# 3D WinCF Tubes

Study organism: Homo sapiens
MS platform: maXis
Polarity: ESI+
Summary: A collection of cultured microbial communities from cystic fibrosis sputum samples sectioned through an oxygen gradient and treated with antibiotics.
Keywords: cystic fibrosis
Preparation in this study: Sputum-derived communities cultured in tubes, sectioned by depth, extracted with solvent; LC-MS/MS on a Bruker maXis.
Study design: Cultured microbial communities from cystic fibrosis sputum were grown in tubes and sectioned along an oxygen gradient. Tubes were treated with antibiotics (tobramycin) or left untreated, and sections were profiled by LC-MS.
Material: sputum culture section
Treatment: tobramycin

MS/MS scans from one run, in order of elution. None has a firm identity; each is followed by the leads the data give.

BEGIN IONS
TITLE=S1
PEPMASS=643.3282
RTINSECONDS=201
135.0821 18
145.0942 18
179.1220 19
209.0936 16
229.1546 100 C11H21N2O3+
230.1548 20 C15H20NO+
234.1645 15
245.0784 19
286.1363 21
341.1876 20
377.2198 19 C19H29N4O4+
387.1884 47
415.1812 24 C17H27N4O8+
416.1895 16
END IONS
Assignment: C28H47N6O11+; most likely C28H46N6O11 as [M+H]+. No structure assigned. Class: Polypeptides. This scan alone may not settle the call. (p = 0.86)

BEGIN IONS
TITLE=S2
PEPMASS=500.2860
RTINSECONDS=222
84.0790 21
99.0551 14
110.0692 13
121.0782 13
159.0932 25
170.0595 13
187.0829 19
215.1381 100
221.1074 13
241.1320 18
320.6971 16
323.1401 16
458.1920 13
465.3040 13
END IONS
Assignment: Small ions: 99.0551 C4H7N2O+. Formula: undetermined. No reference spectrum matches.

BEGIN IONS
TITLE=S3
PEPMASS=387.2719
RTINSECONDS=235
95.0793 12
120.0772 13
134.0674 12 C5H9N3Na+
145.0463 34
167.0439 12
173.1283 12
178.0965 14 C9H12N3O+
184.1302 23 C8H19NNaO2+
205.1303 100 C10H18N2NaO+ (loss of C10H18N2O)
207.1351 11
224.1771 11
244.1456 16
309.1406 13
325.2227 11 C19H30N2NaO+ (loss of CH6N2O)
END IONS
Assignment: Ion formula probably C20H36N4NaO2+. This scan alone may not settle the call. (p = 0.89)

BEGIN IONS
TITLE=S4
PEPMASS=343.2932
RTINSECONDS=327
67.9454 10
123.1166 7 C9H15+
143.0970 6
145.0511 7
171.1136 7 C8H15N2O2+ (loss of C11H24O)
183.1716 11
184.1317 8 C10H18NO2+ (loss of C9H21NO)
199.1290 8
240.2316 100 C15H30NO+ (loss of C4H9NO2)
240.2940 6
241.2328 17
250.1520 7
269.1231 7
284.2367 6
END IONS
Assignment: Ion formula probably C19H39N2O3+. (p = 0.69)

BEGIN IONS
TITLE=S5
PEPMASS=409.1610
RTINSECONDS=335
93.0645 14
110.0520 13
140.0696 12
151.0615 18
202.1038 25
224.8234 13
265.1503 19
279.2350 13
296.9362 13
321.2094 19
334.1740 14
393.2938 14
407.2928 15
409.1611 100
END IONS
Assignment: Ion formula probably C22H26NaO6+. This scan alone may not settle the call. Some main peaks are unassigned, so the spectrum may be mixed.

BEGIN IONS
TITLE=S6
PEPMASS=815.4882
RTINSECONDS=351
46.9577 25
167.0388 14
184.0725 24
185.0606 12 C12H9O2+
251.0990 12
305.9089 12
317.1111 12
419.2409 100
420.2523 42
422.2161 14
437.1879 12
670.3977 12
673.2779 14
675.6268 11
END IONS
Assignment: Ion formula probably C44H72NaO12+. This scan alone may not settle the call. (p = 0.78)

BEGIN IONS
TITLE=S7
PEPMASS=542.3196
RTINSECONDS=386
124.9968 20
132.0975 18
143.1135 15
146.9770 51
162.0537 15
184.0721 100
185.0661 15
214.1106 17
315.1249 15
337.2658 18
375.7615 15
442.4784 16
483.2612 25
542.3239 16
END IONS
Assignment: Ion formula probably C28H49NO7P+. This scan alone may not settle the call.

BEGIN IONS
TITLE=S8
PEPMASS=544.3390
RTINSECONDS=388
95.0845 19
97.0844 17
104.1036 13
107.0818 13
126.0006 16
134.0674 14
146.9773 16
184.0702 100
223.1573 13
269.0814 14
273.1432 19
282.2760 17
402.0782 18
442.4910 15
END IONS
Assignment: The ion is C28H51NO7P+. This scan alone may not settle the call.

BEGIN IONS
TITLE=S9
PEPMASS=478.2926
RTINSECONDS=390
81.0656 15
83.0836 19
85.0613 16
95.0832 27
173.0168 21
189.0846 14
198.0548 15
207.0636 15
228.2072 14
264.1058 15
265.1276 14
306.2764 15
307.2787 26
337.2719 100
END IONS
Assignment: Ion formula probably C23H45NO7P+.

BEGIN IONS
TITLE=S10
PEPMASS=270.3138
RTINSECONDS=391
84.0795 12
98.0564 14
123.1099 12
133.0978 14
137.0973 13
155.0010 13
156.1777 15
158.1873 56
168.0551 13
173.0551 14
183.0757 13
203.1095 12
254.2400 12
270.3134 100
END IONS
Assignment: The ion is C18H40N+. This scan alone may not settle the call. Some main peaks are unassigned, so the spectrum may be mixed.

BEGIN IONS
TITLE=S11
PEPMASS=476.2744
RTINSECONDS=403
83.0836 12
97.0962 10
163.1082 9 C9H16NaO+
195.0007 30 C3H9NaO6P+
239.2351 15 C16H31O+
313.2745 45 C19H37O3+ (loss of C2H7NNaO4P)
314.2782 28
315.2827 12
353.2642 19 C19H38NaO4+ (loss of C2H6NO3P)
415.2202 28 C19H37NaO6P+ (loss of C2H7NO)
433.2326 100 C19H39NaO7P+ (loss of C2H5N)
434.2348 40
435.2407 13
476.2725 15 C21H44NNaO7P+ precursor
END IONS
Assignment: A weak lead: LPE 16:0, C21H44NO7P, [M+Na]+. (p = 0.50)

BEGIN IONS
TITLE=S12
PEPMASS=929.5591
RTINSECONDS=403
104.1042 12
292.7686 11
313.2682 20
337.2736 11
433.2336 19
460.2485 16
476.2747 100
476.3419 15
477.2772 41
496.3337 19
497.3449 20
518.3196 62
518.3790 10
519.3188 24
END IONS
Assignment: Ion formula probably C42H88N2NaO14P2+. Another ion of the same compound would help confirm this. (p = 0.78)

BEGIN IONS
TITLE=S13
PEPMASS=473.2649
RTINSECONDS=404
84.0085 8
133.0864 7 C6H13O3+
187.1516 7
194.9943 15
195.0141 8
210.9635 7
215.9121 8
313.2744 9 C19H37O3+ (loss of C3H6NaO4P)
314.2736 7
399.1660 8
415.2214 25
433.2314 100
434.2375 14
446.1408 7
END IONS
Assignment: Ion formula probably C22H43NaO7P+. Another ion of the same compound would help confirm this. (p = 0.72)

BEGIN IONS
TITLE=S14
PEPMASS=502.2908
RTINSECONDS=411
83.0835 16
120.9627 19
155.0108 13
177.9955 14
185.0687 14
195.0009 31 C3H9NaO6P+
210.0836 14
266.9528 15
313.2657 35
339.2897 61 C21H39O3+ (loss of C2H7NNaO4P)
340.2902 28
371.2013 13
459.2452 100 C21H41NaO7P+ (loss of C2H5N)
460.2466 30
END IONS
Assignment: Probably LPE 18:1, C23H46NO7P, as [M+Na]+. (p = 0.75)

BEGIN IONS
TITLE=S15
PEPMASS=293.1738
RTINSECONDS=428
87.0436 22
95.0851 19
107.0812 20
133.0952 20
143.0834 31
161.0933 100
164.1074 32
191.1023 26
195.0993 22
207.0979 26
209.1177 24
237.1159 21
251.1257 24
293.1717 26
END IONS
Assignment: Precursor loses C3H6 to 251.1257. Small ions: 95.0851 C7H11+, 87.0436 C4H7O2+. Formula: undetermined. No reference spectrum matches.

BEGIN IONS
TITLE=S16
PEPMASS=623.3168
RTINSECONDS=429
176.9906 14 C3H7NaO5P+
184.0703 18
203.0531 14
265.0064 37 C6H11NaO8P+
266.0087 16
283.0163 98
284.0177 17
310.3066 14
341.3025 52 C21H41O3+
342.3075 15
343.3076 13
443.2508 75 C21H41NaO6P+ (loss of C6H12O6)
461.2640 29
623.3184 100 C27H53NaO12P+ precursor
END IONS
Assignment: A weak lead: LPI 18:0, C27H53O12P, [M+Na]+. (p = 0.58)

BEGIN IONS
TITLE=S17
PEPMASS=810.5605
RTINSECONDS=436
86.0912 9
87.0382 9
134.0929 9
152.1142 9
154.0671 9
173.1547 10
184.0718 100
184.1012 9
215.2235 11
219.1550 10
247.2069 12 C17H27O+
255.1603 9
494.2690 10
623.3325 9
END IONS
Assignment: Ion formula probably C45H81NO9P+. (p = 0.59)

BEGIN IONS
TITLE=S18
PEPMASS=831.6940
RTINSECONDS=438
104.1037 10
149.9691 8
164.0083 8
184.0731 100
185.0711 15
185.0988 9
186.0764 15
546.3654 13
687.6387 9
688.6489 8
690.6391 8 C44H84NO4+ (loss of C3H12NO3P)
694.0269 9
829.6610 8
831.7010 11 C47H96N2O7P+ precursor
END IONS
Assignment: C47H96N2O7P+; most likely C47H95N2O7P as [M+H]+. No structure assigned. Class: Glycerophospholipids. (p = 0.75)

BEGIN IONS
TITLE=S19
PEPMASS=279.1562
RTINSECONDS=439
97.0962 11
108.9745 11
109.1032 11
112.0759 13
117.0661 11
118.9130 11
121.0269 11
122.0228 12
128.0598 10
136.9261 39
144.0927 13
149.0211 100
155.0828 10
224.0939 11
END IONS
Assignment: The ion is C16H23O4+. This scan alone may not settle the call. Some main peaks are unassigned, so the spectrum may be mixed.

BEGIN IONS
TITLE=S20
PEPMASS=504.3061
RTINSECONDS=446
85.0998 15 C6H13+
122.0667 21
145.9942 17
164.0057 14
195.0023 26 C3H9NaO6P+
239.2383 14
247.2019 13 C15H28NaO+
291.2276 22 C17H32NaO2+
309.9243 13
341.2997 38
342.3067 15
367.3091 22
461.2620 100 C21H43NaO7P+ (loss of C2H5N)
463.2652 21
END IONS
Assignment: Probably LPE 18:0, C23H48NO7P, as [M+Na]+. (p = 0.75)

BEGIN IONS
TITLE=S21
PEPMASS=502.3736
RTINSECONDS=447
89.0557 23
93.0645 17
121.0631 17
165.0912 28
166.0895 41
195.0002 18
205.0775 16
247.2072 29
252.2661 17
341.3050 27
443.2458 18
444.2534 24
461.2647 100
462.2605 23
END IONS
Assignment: Formula: undetermined. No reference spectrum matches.

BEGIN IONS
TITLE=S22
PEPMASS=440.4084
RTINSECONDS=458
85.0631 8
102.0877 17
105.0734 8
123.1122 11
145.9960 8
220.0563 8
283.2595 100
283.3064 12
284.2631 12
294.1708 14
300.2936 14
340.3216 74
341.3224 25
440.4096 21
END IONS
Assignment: Ion formula probably C27H54NO3+. Some main peaks are unassigned, so the spectrum may be mixed.

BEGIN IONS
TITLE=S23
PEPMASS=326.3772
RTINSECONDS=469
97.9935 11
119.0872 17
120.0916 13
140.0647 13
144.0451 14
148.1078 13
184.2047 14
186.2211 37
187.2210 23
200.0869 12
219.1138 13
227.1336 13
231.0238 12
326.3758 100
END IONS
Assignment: [M]+ of C22H48N; a weak lead is Didecyl-dimethylammonium, CCCCCCCCCC[N+](C)(C)CCCCCCCCCC or something close to it. Some main peaks are unassigned, so the spectrum may be mixed.

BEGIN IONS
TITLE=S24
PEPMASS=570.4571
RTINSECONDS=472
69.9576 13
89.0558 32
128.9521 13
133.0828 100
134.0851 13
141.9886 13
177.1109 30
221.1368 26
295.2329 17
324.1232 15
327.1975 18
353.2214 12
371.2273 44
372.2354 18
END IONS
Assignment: Ion formula probably C29H64NO9+. Some main peaks are unassigned, so the spectrum may be mixed.

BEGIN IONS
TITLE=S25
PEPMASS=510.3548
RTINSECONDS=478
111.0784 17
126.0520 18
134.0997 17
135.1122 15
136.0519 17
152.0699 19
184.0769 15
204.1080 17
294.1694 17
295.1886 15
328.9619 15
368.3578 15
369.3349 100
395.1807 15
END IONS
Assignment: Ion formula probably C25H53NO7P+.

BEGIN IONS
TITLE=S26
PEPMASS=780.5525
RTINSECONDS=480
146.9791 22
184.0716 100
185.0776 7
335.2649 7
340.0060 7
394.4062 8 C26H52NO+
485.2675 8 C25H42O7P+
576.5093 8
587.4742 8
597.4793 9
599.4797 7
722.4867 9
759.5850 7
780.5526 24 C44H79NO8P+ precursor
END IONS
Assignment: C44H79NO8P+; most likely C44H78NO8P as [M+H]+. No structure assigned. Class: Glycerophospholipids. (p = 0.87)

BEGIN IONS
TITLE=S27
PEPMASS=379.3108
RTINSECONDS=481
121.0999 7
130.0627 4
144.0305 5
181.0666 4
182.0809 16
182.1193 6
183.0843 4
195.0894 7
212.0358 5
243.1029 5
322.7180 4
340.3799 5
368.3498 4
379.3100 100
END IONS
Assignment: Ion formula probably C24H40N2Na+. This scan alone may not settle the call.

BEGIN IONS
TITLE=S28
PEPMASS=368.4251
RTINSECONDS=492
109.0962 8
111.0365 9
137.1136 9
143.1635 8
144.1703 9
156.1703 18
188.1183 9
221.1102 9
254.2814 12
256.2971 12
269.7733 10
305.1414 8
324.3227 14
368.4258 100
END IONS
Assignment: Ion formula probably C25H54N+.

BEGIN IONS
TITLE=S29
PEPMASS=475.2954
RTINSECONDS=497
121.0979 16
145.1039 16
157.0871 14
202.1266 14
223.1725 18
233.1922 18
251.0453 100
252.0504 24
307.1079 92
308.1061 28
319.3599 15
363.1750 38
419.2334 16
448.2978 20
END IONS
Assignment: Ion formula probably C28H44O4P+. This scan alone may not settle the call.
